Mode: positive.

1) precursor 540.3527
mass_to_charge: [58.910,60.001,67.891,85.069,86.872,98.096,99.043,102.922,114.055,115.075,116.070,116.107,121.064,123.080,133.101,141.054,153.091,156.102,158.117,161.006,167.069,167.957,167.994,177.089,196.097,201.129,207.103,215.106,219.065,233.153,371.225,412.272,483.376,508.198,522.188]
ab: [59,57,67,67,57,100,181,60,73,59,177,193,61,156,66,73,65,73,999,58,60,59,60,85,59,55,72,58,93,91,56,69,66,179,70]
C29H50NO8+; most likely C29H49NO8 as [M+H]+. No structure assigned. Likely class: Organooxygen compounds. Observed at 6.1 min.
Possible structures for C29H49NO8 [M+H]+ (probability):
  Erythralosamine, CCC1OC(=O)C(C)C(O)C(C)C(OC2OC(C)CC(N(C)C)C2O)C2(C)CC(C)C3(OC1(C)C=C3C)O2 (20%)
  CCC1OC(=O)C=CC(C)C(OC2OC(C)CC(N(C)C)C2O)C(C)CC(C)C(=O)C=CC(O)C(O)C1C (in silico) (4%)
  other (76%)
Peak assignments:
  233.153: C15H21O2+
  219.065: C12H11O4+
  215.106: C14H15O2+
  167.069: C9H11O3+
  158.117: C8H16NO2+
  156.102: C8H14NO2+
  153.091: C9H13O2+
  141.054: C7H9O3+
  133.101: C10H13+
  123.080: C8H11O+
  121.064: C8H9O+
  116.107: C6H14NO+
  116.070: C5H10NO2+
  115.075: C6H11O2+
  114.055: C5H8NO2+
  99.043: C5H7O2+
  98.096: C6H12N+

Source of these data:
Source given for the study: environmental samples
Mass spectrometer: LTQ Orbitrap Elite
Latitude and longitude as deposited: 32.58 N, 117.13 W
Site: Imperial Beach
Material: seawater or river water
Setting: surf zone
Extract: PPL solid-phase extraction
Method: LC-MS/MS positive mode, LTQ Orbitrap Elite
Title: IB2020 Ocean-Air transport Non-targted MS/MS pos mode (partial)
